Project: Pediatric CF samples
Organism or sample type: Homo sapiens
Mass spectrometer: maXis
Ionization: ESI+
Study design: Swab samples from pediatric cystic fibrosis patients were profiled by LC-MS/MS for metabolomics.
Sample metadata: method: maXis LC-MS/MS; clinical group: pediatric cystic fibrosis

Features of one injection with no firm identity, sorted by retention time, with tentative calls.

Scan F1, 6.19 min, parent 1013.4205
273.1633 2 C21H21+
311.1210 2
331.1934 2
335.2176 8 C18H32NaO4+
337.2380 2 C20H33O4+
357.2742 5 C22H38NaO2+
415.2812 2
451.2489 2
452.2417 2
462.2495 2
511.2772 2
512.2662 2
513.2715 2
572.2949 3
617.3255 3 C32H50NaO10+
618.3405 2 C34H50O10+•
619.3489 2
623.3475 2 C26H55O16+
637.3481 2
953.3934 8 C44H66NaO21+ loss of C2H4O2
954.3970 5
1013.4174 100 precursor
Interpretation: Tentative composition C46H70NaO23+. This scan alone may not settle the call. Confidence 0.69.

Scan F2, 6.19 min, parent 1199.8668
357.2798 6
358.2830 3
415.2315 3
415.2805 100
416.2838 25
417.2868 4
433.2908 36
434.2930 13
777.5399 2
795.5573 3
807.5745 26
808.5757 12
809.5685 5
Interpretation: Tentative composition C71H121N2NaO9P+. This ion alone may not settle the call. Confidence 0.78.

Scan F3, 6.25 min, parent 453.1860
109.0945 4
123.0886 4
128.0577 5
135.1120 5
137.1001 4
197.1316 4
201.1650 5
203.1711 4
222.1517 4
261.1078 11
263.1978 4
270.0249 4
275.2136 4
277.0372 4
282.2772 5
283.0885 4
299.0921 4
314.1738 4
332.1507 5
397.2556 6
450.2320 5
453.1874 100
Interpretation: Tentative composition C24H30NaO7+. This ion alone may not settle the call.

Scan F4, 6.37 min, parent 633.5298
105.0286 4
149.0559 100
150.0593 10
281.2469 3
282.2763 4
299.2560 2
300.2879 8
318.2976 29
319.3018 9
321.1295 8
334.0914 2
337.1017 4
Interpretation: Tentative composition C36H73O8+. This scan alone may not settle the call. Much of the strong signal is not assigned to this ion.

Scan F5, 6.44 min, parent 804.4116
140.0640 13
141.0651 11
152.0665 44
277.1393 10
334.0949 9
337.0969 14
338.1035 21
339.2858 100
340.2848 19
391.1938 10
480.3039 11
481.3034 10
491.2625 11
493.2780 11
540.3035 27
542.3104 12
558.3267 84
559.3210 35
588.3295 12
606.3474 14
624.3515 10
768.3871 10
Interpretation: Precursor loses C6H12O6 to 624.3515. Low-mass fragments fit 141.0651 C6H9N2O2+. Formula: undetermined. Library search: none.

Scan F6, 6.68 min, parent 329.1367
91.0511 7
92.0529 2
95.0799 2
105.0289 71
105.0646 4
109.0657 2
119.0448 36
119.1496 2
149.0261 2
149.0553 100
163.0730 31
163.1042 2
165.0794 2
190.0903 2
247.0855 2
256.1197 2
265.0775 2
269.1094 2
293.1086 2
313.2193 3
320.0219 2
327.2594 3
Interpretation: Ion formula C19H21O5+; adduct and structure open. This scan alone may not settle the call. Much of the strong signal is not assigned to this ion.

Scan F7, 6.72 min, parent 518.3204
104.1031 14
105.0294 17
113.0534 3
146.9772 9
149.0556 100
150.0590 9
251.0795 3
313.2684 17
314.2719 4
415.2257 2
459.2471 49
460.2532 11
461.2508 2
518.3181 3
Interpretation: Ion formula C24H50NNaO7P+; adduct and structure open. Much of the strong signal is not assigned to this ion.

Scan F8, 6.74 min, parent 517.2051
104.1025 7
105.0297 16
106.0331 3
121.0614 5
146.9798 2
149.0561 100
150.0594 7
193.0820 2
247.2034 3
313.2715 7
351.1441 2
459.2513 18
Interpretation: Tentative composition C27H33O10+. This scan alone may not settle the call. Much of the strong signal is not assigned to this ion.

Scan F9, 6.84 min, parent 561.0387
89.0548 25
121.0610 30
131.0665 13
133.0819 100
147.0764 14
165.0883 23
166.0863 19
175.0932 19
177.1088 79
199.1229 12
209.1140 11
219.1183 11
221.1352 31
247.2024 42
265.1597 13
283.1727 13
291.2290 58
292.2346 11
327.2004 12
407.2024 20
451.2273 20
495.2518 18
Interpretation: Low-mass fragments fit 166.0863 C9H12NO2+. Formula: undetermined. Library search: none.

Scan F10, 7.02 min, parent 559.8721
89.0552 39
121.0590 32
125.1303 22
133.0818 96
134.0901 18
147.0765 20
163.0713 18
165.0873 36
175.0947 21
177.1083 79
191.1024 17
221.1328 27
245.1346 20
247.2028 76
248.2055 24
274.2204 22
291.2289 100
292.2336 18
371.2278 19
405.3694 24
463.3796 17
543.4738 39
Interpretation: Formula: undetermined. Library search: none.

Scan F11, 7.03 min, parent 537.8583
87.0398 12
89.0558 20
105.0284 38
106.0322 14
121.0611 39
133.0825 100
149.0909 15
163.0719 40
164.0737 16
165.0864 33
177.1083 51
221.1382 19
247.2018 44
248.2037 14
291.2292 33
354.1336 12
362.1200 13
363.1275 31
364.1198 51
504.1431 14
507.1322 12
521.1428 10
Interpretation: Low-mass fragments fit 149.0909 C5H13N2O3+. Formula: undetermined. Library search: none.

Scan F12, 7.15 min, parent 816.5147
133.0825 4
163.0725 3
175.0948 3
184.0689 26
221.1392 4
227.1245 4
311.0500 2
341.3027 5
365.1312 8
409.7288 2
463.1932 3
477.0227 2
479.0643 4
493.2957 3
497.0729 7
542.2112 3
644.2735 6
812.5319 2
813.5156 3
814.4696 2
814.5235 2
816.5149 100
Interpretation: Tentative composition C46H75NO9P+.

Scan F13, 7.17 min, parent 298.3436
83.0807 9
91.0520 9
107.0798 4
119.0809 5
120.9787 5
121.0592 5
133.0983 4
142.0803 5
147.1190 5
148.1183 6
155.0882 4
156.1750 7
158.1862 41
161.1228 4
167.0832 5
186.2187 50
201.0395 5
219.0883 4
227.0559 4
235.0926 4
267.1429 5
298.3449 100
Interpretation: Formula: undetermined. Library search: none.

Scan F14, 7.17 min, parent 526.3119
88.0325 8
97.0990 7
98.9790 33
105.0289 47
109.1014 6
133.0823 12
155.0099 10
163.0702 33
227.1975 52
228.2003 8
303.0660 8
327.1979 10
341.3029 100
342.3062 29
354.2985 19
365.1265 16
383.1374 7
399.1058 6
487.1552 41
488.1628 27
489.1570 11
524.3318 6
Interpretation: Probably LPS 18:0, C24H48NO9P, as [M+H]+. Much of the strong signal is not assigned to this ion.

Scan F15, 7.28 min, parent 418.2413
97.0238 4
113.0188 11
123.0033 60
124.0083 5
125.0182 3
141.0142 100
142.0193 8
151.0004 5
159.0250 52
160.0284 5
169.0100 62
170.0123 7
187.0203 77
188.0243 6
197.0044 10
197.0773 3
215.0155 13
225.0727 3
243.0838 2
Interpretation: Tentative composition C20H36NO8+. This scan alone may not settle the call. Much of the strong signal is not assigned to this ion.
